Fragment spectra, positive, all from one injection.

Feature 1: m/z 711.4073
**s [30-100%]** 593.3820 711.4086 [precursor] 575.3713 693.3981 [C39H58NaO9+ (H2O lost)]
**m [5-30%]** 594.3851 694.4021 576.3734 451.2812 [C27H40NaO4+] 531.3813
**w [0-5%]** 549.3921 123.0805 263.1621 595.3874 487.3050 123.0417 107.0856 205.1207 101.0600 569.3109 125.0966 532.3843 627.4227 177.0899 235.1307 113.0596 463.3172 529.1235 159.1170 497.2744 495.5433 611.3919 264.8344 209.0781 153.1277 625.2966 109.9077
Interpretation: Tentative composition C39H60NaO10+. Confidence 0.60. RT 8.5 min.

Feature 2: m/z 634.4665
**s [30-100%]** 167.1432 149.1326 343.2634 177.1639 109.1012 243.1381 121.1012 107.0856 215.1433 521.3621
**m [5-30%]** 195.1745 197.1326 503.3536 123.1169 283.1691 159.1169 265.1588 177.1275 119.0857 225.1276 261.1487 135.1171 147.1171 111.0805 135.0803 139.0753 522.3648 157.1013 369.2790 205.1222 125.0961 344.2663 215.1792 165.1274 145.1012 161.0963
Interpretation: Formula candidates: C37H64NO7+ (100% of fragment height). If C37H64NO7+: fragments: 521.3621 C34H49O4+, 503.3536 C34H47O3+, 369.2790 C25H37O2+, 343.2634 C23H35O2+, 283.1691 C19H23O2+, 265.1588 C19H21O+, 261.1487 C16H21O3+, 243.1381 C16H19O2+, 225.1276 C16H17O+, 215.1792 C16H23+, 215.1433 C15H19O+, 205.1222 C13H17O2+, 197.1326 C15H17+, 195.1745 C13H23O+, 177.1639 C13H21+, 177.1275 C12H17O+, 167.1432 C11H19O+, 165.1274 C11H17O+, 161.0963 C11H13O+, 159.1169 C12H15+, 157.1013 C12H13+, 149.1326 C11H17+, 147.1171 C11H15+, 145.1012 C11H13+, 139.0753 C8H11O2+, 135.1171 C10H15+, 135.0803 C9H11O+, 125.0961 C8H13O+, 123.1169 C9H15+, 121.1012 C9H13+, 119.0857 C9H11+, 111.0805 C7H11O+, 109.1012 C8H13+, 107.0856 C8H11+. RT 8.7 min.

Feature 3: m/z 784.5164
**s [30-100%]** 639.4265 [C39H59O7+] 125.0962 [C8H13O+] 657.4370 [C39H61O8+] 503.3371 [C30H47O6+] 699.4478 [C41H63O9+ (CH11NO3 lost)] 621.4158 [C39H57O6+] 449.2902 [C26H41O6+] 247.1695 [C16H23O2+] 331.2270 [C21H31O3+] 515.3375 149.0962 [C10H13O+] 443.3164 [C28H43O4+] 497.3270 717.4581 [C41H65O10+ (CH9NO2 lost)] 207.1382 [C13H19O2+]
**m [5-30%]** 640.4292 319.2272 [C20H31O3+] 321.2060 [C19H29O4+] 107.0857 [C8H11+] 307.1907 [C18H27O4+] 671.4521 [C40H63O8+] 391.2484 [C23H35O5+] 185.1175 [C10H17O3+] 389.2685 [C24H37O4+] 425.3056 [C28H41O3+] 123.0806 [C8H11O+] 479.3158 429.3013 [C27H41O4+] 171.1015 [C9H15O3+] 451.3217 153.0911 [C9H13O2+] 263.1646 [C16H23O3+] 658.4390 223.1328 [C13H19O3+] 165.0910 [C10H13O2+] 504.3402
Interpretation: Tentatively COC1CC(CC2CCC(C)C(C(C)C(=O)O)O2)OC2(OC(C)(C3CCC(C)(C4OC(C5OC(O)(COC(C)=O)C(C)CC5C)CC4C)O3)CC2C)C1C or a related isomer (C42H70O12, [M+NH4]+). Confidence 0.51. RT 9.2 min.
Chance of each structure for C42H70O12 [M+NH4]+: COC1CC(CC2CCC(C)C(C(C)C(=O)O)O2)OC2(OC(C)(C3CCC(C)(C4OC(C5OC(O)(COC(C)=O)C(C)CC5C)CC4C)O3)CC2C)C1C 0.13 | none of these 0.87

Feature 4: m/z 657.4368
**s [30-100%]** 149.0963 [C10H13O+] 125.0962 [C8H13O+] 167.1069 [C10H15O2+] 153.0912 [C9H13O2+] 107.0856 [C8H11+] 265.1802 [C16H25O3+] 657.4368 [precursor] 123.0804 [C8H11O+] 171.1017 [C9H15O3+]
**m [5-30%]** 247.1694 [C16H23O2+] 109.1014 [C8H13+] 639.4236 [C39H59O7+ (H2O lost)] 331.2267 [C21H31O3+] 135.0805 [C9H11O+] 137.0962 [C9H13O+] 109.0650 [C7H9O+] 121.1013 [C9H13+] 235.1693 [C15H23O2+] 173.1327 [C13H17+] 387.2532 [C24H35O4+] 621.4160 [C39H57O6+ (2 H2O lost)] 207.1381 [C13H19O2+] 321.2063 [C19H29O4+] 469.3309 [C30H45O4+] 133.1015 [C10H13+] 451.3199 [C30H43O3+] 443.3156 [C28H43O4+] 111.0805 [C7H11O+] 161.1325 [C12H17+] 223.1332 [C13H19O3+] 165.0910 [C10H13O2+] 217.1589 [C15H21O+] 163.1120 [C11H15O+] 251.1651 [C15H23O3+] 189.1282 [C13H17O+] 185.1326 [C14H17+]
Interpretation: Tentatively C=CC=CCCC1CC(C)(O)CC2OC3CC4OC5CC(C)C(CCC=C(C)C(C)=CC=O)OC5(C)CC(O)C4OC3(C)CCC2O1 or a related isomer (C39H60O8, [M+H]+). Confidence 0.50. RT 9.0 min.
Chance of each structure for C39H60O8 [M+H]+: C=CC=CCCC1OC2CCC3(C)OC4C(O)CC5(C)OC(CCC=C(C)C(C)=CC=O)C(C)CC5OC4CC3OC2CCC1(C)O 0.23 | C=CC=CCCC1CC(C)(O)CC2OC3CC4OC5CC(C)C(CCC=C(C)C(C)=CC=O)OC5(C)CC(O)C4OC3(C)CCC2O1 0.07 | none of these 0.70

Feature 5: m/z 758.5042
**s [30-100%]** 449.2901 [C26H41O6+] 655.4205 [C39H59O8+] 673.4301 [C39H61O9+ (CH11NO3 lost)] 459.3113 637.4102 125.0962 [C8H13O+] 123.0805 [C8H11O+]
**m [5-30%]** 656.4246 431.2794 347.2214 [C21H31O4+] 450.2944 265.1803 [C16H25O3+] 171.1017 [C9H15O3+] 619.4004 167.1069 [C10H15O2+] 317.2112 [C20H29O3+] 309.2064 [C18H29O4+] 674.4346 263.1642 [C16H23O3+] 513.3215 207.1382 [C13H19O2+] 185.1174 [C10H17O3+] 477.3216 [C28H45O6+] 153.0911 [C9H13O2+] 109.1014 [C8H13+] 107.0857 [C8H11+] 223.1331 [C13H19O3+] 269.1750 [C15H25O4+] 672.4551 291.1963 [C18H27O3+] 441.3013 149.0962 [C10H13O+] 123.0419 137.0963 [C9H13O+] 161.1327 [C12H17+] 266.1838
Interpretation: Ion C40H72NO12+, likely [M+NH4]+ of C40H68O12; structure open. Confidence 0.75. RT 8.5 min.

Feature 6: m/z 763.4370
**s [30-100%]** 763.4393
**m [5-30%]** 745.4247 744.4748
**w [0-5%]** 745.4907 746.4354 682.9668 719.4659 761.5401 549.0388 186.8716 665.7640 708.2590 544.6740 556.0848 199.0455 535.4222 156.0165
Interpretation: Tentative composition C43H64NaO10+. A better scan would help confirm this. RT 9.1 min.

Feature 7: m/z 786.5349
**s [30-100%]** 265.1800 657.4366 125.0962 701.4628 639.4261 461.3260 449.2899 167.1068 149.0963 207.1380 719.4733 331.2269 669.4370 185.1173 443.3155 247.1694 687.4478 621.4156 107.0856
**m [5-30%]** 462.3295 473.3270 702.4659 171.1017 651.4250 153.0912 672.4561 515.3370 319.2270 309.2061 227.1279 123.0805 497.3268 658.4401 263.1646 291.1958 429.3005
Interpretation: Small ions: 149.0963 C10H13O+, 107.0856 C8H11+. RT 8.7 min.

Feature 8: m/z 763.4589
**s [30-100%]** 763.4576 [precursor]
**m [5-30%]** 745.4493 [C40H66NaO11+ (H2O lost)] 719.4723 [C39H68NaO10+ (CO2 lost)]
**w [0-5%]** 730.4590 746.4564 [C40H67NaO11+•] 109.1014 [C8H13+] 744.4799 149.1329 [C11H17+] 731.4662 609.5489 107.0857 [C8H11+] 701.4581 [C39H66NaO9+ (CH2O3 lost)] 121.1013 [C9H13+] 123.0419 [C5H8NaO2+] 167.1436 [C11H19O+] 123.0807 [C8H11O+] 113.0600 [C6H9O2+] 720.4749 265.1601 [C19H21O+] 177.1641 [C13H21+] 197.1336 [C15H17+] 137.0966 [C9H13O+] 698.4348 159.1171 [C12H15+] 171.1172 [C13H15+] 195.0999 173.1326 109.0651 209.1326 255.1214 111.0809 699.4333 147.1171 179.0690 292.2676 135.1169
Interpretation: Ion C40H68NaO12+, likely [M+Na]+ of C40H68O12; structure open. Another ion of the same compound would help confirm this. Confidence 0.70. RT 8.5 min.

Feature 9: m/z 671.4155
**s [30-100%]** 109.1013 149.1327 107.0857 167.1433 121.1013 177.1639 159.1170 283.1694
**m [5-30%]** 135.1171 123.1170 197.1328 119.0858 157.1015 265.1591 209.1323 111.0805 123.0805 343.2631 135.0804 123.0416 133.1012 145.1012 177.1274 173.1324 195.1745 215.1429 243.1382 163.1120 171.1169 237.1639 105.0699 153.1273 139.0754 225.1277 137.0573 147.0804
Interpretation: Formula candidates: C39H59O9+ (96% of fragment height). If right, neutral C39H58O9, [M+H]+. If C39H59O9+: peaks explained: 343.2631 C23H35O2+, 283.1694 C19H23O2+, 265.1591 C19H21O+, 243.1382 C16H19O2+, 237.1639 C18H21+, 225.1277 C16H17O+, 215.1429 C15H19O+, 209.1323 C16H17+, 197.1328 C15H17+, 195.1745 C13H23O+, 177.1639 C13H21+, 177.1274 C12H17O+, 173.1324 C13H17+, 171.1169 C13H15+, 167.1433 C11H19O+, 163.1120 C11H15O+, 159.1170 C12H15+, 157.1015 C12H13+, 153.1273 C10H17O+, 149.1327 C11H17+, 147.0804 C10H11O+, 145.1012 C11H13+, 139.0754 C8H11O2+, 135.1171 C10H15+, 135.0804 C9H11O+, 133.1012 C10H13+, 123.1170 C9H15+, 123.0805 C8H11O+, 121.1013 C9H13+, 119.0858 C9H11+, 111.0805 C7H11O+, 109.1013 C8H13+, 107.0857 C8H11+, 105.0699 C8H9+. RT 8.5 min.

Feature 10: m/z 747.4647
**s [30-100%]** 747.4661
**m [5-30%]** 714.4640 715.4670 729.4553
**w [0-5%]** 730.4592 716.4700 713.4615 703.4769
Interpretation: Ion formula C40H68NaO11+; adduct and structure open. Another ion of the same compound would help confirm this. RT 9.8 min.

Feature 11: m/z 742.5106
**s [30-100%]** 657.4368 [C39H61O8+ (CH11NO3 lost)] 461.3261 [C28H45O5+] 639.4259 [C39H59O7+] 449.2903 [C26H41O6+] 658.4395
**m [5-30%]** 265.1801 [C16H25O3+] 621.4146 675.4472 [C39H63O9+ (CH9NO2 lost)] 125.0963 [C8H13O+] 443.3163 331.2273 [C21H31O3+] 207.1381 [C13H19O2+] 349.2364 [C21H33O4+] 149.0964 [C10H13O+] 321.2064 [C19H29O4+] 389.2686 [C24H37O4+] 123.0418 167.1069 [C10H15O2+] 497.3265 515.3360 407.2795 [C24H39O5+] 640.4288 469.3320 451.3232 742.5117 [precursor] 676.4507 462.3275 319.2268 [C20H31O3+] 429.3009 639.3745 127.1121 [C8H15O+] 487.3417 498.3316 171.1016 [C9H15O3+] 263.1638 [C16H23O3+] 135.0802 [C9H11O+]
Interpretation: [M+NH4]+ of C40H68O11; best candidate, uncertain: Nigericin, COC1CC(CC2CCC(C)C(C(C)C(=O)O)O2)OC2(OC(C)(C3CCC(C)(C4OC(C5OC(O)(CO)C(C)CC5C)CC4C)O3)CC2C)C1C. Confidence 0.53. RT 10.1 min.
Chance of each structure for C40H68O11 [M+NH4]+: Nigericin, COC1CC(CC2CCC(C)C(C(C)C(=O)O)O2)OC2(OC(C)(C3CCC(C)(C4OC(C5OC(O)(CO)C(C)CC5C)CC4C)O3)CC2C)C1C 0.53 | Abierixin, COC1CC(CC(O)CCC(C)C=C(C)C(=O)O)OC2(OC(C)(C3CCC(C)(C4OC(C5OC(O)(CO)C(C)CC5C)CC4C)O3)CC2C)C1C 0.14 | none of these 0.33

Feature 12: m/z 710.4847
**s [30-100%]** 251.1645 [C15H23O3+] 447.3111 [C27H43O5+] 643.4215 [C38H59O8+ (CH9NO2 lost)]
**m [5-30%]** 239.1644 [C14H23O3+] 661.4318 [C38H61O9+ (CH7NO lost)] 448.3143 405.2640 [C24H37O5+] 335.2219 [C20H31O4+] 393.2639 [C23H37O5+] 433.2958 [C26H41O5+] 644.4254 625.4111 [C38H57O7+ (CH11NO3 lost)] 252.1678 375.2534 [C23H35O4+] 387.2536 [C24H35O4+] 209.1539 [C13H21O2+] 191.1433 [C13H19O+] 321.2061 [C19H29O4+] 552.3323 473.3283 [C29H45O5+]
**w [0-5%]** 207.1381 [C13H19O2+] 223.1330 [C13H19O3+] 123.0805 429.3007 171.1017 317.2113 496.2694 137.0962 594.3853 127.0756 153.0910 477.3228 125.0961 608.3971 593.3805 662.4346
Interpretation: Tentatively COC1CC(CC2CCC(C)C(C(C)C(=O)O)O2)OC2(OC(C)(C3CCC(C)(C4OC(C5OC(=O)C(C)CC5C)CC4C)O3)CC2C)C1C or a related isomer (C39H64O10, [M+NH4]+). Confidence 0.51. RT 8.6 min.
Chance of each structure for C39H64O10 [M+NH4]+: COC1CC(CC2CCC(C)C(C(C)C(=O)O)O2)OC2(OC(C)(C3CCC(C)(C4OC(C5OC(=O)C(C)CC5C)CC4C)O3)CC2C)C1C 0.27 | none of these 0.73

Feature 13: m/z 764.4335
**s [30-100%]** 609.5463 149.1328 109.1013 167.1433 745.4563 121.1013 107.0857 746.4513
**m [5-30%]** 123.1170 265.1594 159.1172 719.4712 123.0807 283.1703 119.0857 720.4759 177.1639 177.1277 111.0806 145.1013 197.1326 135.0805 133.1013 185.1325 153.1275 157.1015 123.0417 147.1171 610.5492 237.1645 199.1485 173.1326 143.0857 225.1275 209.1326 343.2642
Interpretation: Small ions: 173.1326 C13H17+, 167.1433 C11H19O+, 159.1172 C12H15+, 157.1015 C12H13+, 149.1328 C11H17+, 147.1171 C11H15+, 145.1013 C11H13+, 143.0857 C11H11+, 133.1013 C10H13+, 123.1170 C9H15+, 123.0807 C8H11O+, 121.1013 C9H13+, 119.0857 C9H11+, 111.0806 C7H11O+, 109.1013 C8H13+, 107.0857 C8H11+. RT 8.3 min.

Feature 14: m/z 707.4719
**s [30-100%]** 125.0963 [C8H13O+] 265.1801 [C16H25O3+] 167.1070 [C10H15O2+] 149.0964 [C10H13O+] 171.1018 [C9H15O3+] 107.0857 [C8H11+] 153.0913 [C9H13O2+]
**m [5-30%]** 247.1700 [C16H23O2+] 123.0806 [C8H11O+] 331.2268 [C21H31O3+] 657.4367 [C39H61O8+ (CH6O2 lost)] 121.1013 [C9H13+] 109.1013 [C8H13+] 461.3262 [C28H45O5+] 223.1333 [C13H19O3+] 639.4268 [C39H59O7+ (CH8O3 lost)] 321.2061 [C19H29O4+] 109.0649 [C7H9O+] 207.1382 [C13H19O2+] 263.1640 [C16H23O3+] 165.0911 [C10H13O2+] 177.1276 [C12H17O+] 137.0961 [C9H13O+] 173.1327 [C13H17+] 387.2547 [C24H35O4+] 266.1840 161.1325 [C12H17+] 135.0806 [C9H11O+] 135.1170 [C10H15+] 205.1225 [C13H17O2+] 319.2274 [C20H31O3+] 235.1694 [C15H23O2+] 159.1171 [C12H15+] 443.3156 [C28H43O4+] 133.1014 [C10H13+] 253.1803 [C15H25O3+]
Interpretation: Ion formula C40H67O10+; adduct and structure open. Confidence 1.00. RT 9.1 min.
Chance of each structure: Nigericin, COC1CC(CC2CCC(C)C(C(C)C(=O)O)O2)OC2(OC(C)(C3CCC(C)(C4OC(C5OC(O)(CO)C(C)CC5C)CC4C)O3)CC2C)C1C as [M+H-H2O]+ 0.20 | COC1CC(CC2CCC(C)C(C(C)C(=O)O)O2)OC2(OC(C)(C3CCC(C)(C4OC(C5OC(C=O)C(C)CC5C)CC4C)O3)CC2C)C1C as [M+H]+ 0.12 | Abierixin, COC1CC(CC(O)CCC(C)C=C(C)C(=O)O)OC2(OC(C)(C3CCC(C)(C4OC(C5OC(O)(CO)C(C)CC5C)CC4C)O3)CC2C)C1C as [M+H-H2O]+ 0.06 | none of these 0.62

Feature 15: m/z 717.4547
**s [30-100%]** 717.4553 [precursor]
**m [5-30%]** 699.4450 [C39H64NaO9+ (H2O lost)]
**w [0-5%]** 700.4482 577.5181
Interpretation: Tentative composition C39H66NaO10+. Confidence 0.51. RT 9.1 min.
Chance of each structure for C39H66O10 [M+Na]+: COC1CC(C)OC(CCC(C)C(O)C(C)C2OC(=O)C=CC(C)=CCC(O)CC3C=CCC(CC(OC)C(C)C(O)CC(O)C2C)O3)C1 0.40 | none of these 0.60

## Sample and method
Species: Streptomyces sp.
Instrument: Q Exactive
Time: 14 days
Method: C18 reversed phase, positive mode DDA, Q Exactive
Medium: ISP-2 agar
Material: culture extract
Extract: methanol
Dataset: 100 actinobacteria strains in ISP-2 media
